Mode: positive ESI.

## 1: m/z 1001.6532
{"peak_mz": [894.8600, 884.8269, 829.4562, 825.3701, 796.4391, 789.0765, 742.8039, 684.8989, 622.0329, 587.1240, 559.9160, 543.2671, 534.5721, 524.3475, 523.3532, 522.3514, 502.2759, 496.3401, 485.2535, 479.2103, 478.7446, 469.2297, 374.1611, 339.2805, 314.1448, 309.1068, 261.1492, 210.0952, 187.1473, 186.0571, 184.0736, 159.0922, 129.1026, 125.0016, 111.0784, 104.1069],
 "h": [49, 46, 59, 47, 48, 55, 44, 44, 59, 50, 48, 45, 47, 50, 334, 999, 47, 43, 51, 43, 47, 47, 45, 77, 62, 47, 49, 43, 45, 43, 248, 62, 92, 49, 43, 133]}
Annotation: By mass alone: 104.1069 C5H14NO+. Formula: undetermined. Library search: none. RT 538 s.

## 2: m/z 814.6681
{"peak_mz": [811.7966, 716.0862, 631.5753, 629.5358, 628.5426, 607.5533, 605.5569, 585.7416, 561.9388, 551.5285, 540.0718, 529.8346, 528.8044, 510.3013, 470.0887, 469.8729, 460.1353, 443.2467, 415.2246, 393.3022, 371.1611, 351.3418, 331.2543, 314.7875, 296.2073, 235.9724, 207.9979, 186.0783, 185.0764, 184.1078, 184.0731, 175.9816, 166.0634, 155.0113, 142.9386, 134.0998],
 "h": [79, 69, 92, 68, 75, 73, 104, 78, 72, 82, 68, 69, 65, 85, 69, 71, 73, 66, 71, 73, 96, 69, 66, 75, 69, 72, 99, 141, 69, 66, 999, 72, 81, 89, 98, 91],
 "ann": ["", "", "", "", "C37H75NO4P+", "", "", "", "", "", "", "", "", "", "", "", "", "", "", "", "", "", "", "", "", "", "", "", "", "", "C5H15NO4P+", "", "", "", "", ""]}
Annotation: Best ion formula, uncertain: C47H93NO7P+. RT 758 s.

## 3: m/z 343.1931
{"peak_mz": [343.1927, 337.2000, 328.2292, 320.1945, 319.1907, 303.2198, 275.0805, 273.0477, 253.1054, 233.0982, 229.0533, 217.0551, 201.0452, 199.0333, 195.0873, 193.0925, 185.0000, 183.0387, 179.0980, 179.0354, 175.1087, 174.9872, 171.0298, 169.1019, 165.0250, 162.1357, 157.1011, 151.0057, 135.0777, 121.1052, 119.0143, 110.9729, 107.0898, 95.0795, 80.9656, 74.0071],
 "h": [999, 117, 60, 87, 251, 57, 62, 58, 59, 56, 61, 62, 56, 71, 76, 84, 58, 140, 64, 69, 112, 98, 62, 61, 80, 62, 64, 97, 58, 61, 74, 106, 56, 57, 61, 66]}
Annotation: By mass alone: 169.1019 C13H13+, 157.1011 C12H13+. Formula: undetermined. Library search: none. RT 653 s.

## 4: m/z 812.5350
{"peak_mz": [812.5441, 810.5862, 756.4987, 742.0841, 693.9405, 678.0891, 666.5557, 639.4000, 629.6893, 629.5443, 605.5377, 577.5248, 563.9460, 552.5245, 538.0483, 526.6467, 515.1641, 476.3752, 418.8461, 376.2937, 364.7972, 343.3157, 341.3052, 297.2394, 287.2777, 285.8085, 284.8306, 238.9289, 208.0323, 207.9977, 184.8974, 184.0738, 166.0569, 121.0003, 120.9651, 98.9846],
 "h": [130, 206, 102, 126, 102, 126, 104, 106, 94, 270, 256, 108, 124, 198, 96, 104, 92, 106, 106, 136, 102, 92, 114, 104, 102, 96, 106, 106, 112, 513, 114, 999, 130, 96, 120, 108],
 "ann": ["C44H79NO10P+ precursor", "", "", "", "", "", "C40H77NO4P+", "C35H60O8P+", "", "", "", "C40H67NO+•", "", "", "", "", "", "C29H50NO4+", "", "C20H43NO3P+", "", "", "C21H41O3+", "C18H33O3+", "", "", "", "", "", "", "", "C5H15NO4P+", "", "", "", "H4O4P+"]}
Annotation: Probably PS 38:4, C44H78NO10P, as [M+H]+. This scan alone may not settle the call. RT 787 s.

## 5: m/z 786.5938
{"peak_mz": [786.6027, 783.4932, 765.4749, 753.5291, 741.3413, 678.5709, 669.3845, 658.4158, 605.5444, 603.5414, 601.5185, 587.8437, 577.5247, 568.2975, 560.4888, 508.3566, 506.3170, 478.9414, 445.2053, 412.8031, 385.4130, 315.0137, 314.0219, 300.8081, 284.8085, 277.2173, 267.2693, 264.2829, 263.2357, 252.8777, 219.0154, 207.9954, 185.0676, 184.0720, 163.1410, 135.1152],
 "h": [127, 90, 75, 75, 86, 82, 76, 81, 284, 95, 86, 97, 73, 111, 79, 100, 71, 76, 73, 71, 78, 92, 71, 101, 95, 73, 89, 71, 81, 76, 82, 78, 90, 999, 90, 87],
 "ann": ["C44H85NO8P+ precursor", "", "", "", "", "", "", "", "", "", "C39H69O4+", "", "", "", "", "", "", "", "", "", "", "", "", "", "", "C18H29O2+", "C18H35O+", "", "C18H31O+", "", "", "", "", "C5H15NO4P+", "", ""]}
Annotation: The ion is C44H85NO8P+. Class: Glycerophospholipids. This scan alone may not settle the call. RT 820 s.

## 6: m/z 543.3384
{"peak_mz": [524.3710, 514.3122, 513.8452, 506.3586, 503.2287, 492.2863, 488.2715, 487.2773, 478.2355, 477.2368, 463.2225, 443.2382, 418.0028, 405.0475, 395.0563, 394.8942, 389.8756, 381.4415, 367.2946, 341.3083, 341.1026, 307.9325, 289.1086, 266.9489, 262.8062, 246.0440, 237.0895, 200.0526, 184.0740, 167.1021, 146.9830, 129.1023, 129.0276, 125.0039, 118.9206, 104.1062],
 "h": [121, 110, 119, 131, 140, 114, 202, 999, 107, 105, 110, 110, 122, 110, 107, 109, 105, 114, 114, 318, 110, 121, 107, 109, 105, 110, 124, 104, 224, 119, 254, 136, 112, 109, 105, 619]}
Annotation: Losses from the precursor: C4H8 to 487.2773. By mass alone: 104.1062 C5H14NO+. Possible markers: 104.1062 (choline). Formula: undetermined. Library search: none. RT 568 s.

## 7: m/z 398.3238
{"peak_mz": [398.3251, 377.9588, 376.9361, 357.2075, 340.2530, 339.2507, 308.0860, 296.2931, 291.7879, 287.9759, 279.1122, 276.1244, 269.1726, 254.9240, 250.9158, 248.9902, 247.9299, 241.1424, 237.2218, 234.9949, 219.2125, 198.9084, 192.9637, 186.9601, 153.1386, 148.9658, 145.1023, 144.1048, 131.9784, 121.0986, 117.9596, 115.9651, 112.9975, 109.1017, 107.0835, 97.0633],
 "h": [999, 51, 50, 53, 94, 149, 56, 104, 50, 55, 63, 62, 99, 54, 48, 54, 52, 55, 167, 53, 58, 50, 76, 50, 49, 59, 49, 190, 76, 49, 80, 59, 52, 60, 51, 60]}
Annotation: Best ion formula, uncertain: C23H44NO4+. This scan alone may not settle the call. RT 519 s.

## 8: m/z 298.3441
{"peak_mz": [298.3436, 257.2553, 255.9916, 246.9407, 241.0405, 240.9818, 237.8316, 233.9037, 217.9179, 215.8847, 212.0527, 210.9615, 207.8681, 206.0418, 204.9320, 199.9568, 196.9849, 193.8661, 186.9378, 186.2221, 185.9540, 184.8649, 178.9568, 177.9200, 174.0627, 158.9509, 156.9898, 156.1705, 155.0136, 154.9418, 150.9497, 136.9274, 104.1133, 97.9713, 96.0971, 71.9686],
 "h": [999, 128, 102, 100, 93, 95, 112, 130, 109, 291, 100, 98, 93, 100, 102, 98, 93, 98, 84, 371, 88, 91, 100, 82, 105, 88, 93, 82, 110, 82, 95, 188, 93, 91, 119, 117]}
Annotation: Best ion formula, uncertain: C20H44N+. This scan alone may not settle the call. Some main peaks are unassigned, so the spectrum may be mixed. RT 560 s.

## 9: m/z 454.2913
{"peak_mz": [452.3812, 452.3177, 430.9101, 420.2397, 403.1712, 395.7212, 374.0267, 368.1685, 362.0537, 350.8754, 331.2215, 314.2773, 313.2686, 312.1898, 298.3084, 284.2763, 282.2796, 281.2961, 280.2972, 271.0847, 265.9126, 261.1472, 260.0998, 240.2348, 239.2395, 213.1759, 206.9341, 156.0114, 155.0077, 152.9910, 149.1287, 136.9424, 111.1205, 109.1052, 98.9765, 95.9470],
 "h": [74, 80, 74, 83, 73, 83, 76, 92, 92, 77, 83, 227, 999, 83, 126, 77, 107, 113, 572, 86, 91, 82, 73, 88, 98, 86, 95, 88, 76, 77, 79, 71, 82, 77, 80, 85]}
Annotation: Best ion formula, uncertain: C21H45NO7P+. RT 550 s.

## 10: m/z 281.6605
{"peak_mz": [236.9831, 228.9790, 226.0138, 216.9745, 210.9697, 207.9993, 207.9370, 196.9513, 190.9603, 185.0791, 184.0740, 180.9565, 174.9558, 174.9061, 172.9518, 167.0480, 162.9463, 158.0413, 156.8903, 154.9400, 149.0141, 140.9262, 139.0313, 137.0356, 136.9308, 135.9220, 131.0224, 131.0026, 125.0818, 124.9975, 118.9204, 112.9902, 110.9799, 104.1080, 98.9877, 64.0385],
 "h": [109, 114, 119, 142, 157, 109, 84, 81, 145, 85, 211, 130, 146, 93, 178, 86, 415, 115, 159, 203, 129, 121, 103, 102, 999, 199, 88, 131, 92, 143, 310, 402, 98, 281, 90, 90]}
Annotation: Likely inorganic or metal-containing ion. RT 565 s.

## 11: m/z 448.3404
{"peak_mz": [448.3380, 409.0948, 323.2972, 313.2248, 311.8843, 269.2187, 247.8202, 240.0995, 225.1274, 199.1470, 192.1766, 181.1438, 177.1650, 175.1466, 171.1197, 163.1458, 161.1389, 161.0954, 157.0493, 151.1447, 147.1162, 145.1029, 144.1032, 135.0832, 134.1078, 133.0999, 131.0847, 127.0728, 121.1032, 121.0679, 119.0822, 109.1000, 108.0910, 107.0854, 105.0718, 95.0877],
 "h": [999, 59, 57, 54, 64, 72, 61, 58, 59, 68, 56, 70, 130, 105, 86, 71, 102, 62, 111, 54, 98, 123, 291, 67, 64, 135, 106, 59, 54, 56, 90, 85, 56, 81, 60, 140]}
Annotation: The ion is C27H46NO4+. RT 537 s.

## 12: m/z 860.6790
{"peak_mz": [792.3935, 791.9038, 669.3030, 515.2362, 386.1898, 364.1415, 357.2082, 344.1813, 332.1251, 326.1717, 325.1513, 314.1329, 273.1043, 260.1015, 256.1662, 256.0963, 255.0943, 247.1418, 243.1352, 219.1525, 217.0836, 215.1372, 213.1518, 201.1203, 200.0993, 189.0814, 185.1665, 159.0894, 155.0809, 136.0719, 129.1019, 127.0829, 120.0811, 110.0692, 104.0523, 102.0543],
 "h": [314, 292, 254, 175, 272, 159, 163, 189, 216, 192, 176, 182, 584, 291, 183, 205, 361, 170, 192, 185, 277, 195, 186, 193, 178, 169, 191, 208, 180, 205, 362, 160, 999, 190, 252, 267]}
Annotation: By mass alone: 120.0811 C8H10N+, 102.0543 C4H8NO2+. Possible markers: 120.0811 (phenylalanine immonium). Formula: undetermined. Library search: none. RT 481 s.

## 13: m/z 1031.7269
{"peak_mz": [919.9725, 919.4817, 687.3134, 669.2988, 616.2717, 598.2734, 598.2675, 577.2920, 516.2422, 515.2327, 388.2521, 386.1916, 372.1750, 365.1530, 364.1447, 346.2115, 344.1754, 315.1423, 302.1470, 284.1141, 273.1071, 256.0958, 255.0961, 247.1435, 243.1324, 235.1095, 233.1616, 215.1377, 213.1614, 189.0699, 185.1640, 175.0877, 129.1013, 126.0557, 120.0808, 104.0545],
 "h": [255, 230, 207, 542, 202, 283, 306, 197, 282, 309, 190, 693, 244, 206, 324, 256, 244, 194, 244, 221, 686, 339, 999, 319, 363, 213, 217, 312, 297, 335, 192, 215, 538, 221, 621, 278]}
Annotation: By mass alone: 126.0557 C6H8NO2+, 120.0808 C8H10N+. Possible markers: 120.0808 (phenylalanine immonium). Formula: undetermined. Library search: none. RT 486 s.

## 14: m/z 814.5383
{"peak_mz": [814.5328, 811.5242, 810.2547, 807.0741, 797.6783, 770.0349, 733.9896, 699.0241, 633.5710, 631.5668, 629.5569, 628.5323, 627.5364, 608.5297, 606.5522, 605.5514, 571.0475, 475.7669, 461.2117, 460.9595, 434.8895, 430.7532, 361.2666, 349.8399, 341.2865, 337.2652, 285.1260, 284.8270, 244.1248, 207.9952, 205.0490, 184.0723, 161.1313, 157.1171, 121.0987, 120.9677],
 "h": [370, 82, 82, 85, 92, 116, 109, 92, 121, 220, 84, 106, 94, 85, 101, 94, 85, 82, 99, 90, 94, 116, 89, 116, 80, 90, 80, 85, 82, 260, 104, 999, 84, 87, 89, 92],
 "ann": ["C47H77NO8P+ precursor", "", "", "", "", "", "", "", "", "", "", "", "", "", "", "C39H73O4+", "", "", "", "", "", "", "", "", "", "", "", "", "", "", "C11H9O4+", "C5H15NO4P+", "C12H17+", "", "", "C2H2O4P+"]}
Annotation: Best ion formula, uncertain: C47H77NO8P+. This scan alone may not settle the call. RT 809 s.

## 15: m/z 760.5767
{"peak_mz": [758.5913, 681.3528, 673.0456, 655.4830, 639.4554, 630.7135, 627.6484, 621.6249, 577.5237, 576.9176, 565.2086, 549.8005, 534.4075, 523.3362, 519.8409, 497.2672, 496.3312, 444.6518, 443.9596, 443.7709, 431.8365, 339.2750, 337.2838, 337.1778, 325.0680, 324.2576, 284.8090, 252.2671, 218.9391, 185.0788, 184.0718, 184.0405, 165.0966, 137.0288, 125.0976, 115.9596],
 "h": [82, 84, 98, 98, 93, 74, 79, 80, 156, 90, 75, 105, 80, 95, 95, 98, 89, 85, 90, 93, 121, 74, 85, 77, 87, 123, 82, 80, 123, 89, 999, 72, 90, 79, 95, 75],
 "ann": ["", "", "", "", "", "", "", "", "C40H67NO+•", "", "", "", "", "C26H52O8P+", "", "", "", "", "", "", "", "", "C18H42O3P+", "", "", "", "", "C17H34N+", "", "", "C5H15NO4P+", "", "", "", "", ""]}
Annotation: Tentatively the lipid PC 34:1 (C42H82NO8P, [M+H]+). This scan alone may not settle the call. RT 737 s.

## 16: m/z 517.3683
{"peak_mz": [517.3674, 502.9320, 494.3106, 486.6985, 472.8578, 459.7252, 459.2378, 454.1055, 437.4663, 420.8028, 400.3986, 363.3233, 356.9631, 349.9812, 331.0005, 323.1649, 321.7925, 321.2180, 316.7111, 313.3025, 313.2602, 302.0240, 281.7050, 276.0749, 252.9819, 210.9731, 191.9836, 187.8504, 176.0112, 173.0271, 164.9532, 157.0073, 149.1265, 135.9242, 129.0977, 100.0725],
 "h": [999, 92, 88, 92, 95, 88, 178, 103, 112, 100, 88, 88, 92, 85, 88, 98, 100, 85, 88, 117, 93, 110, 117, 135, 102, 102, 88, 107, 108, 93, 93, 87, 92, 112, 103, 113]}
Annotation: Best ion formula, uncertain: C26H54NaO8+. This ion alone may not settle the call. RT 572 s.

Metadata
Source: Homo sapiens
Instrument: maXis
Material: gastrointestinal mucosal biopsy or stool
Method: aqueous extract, maXis
Study: Human dataset
Repository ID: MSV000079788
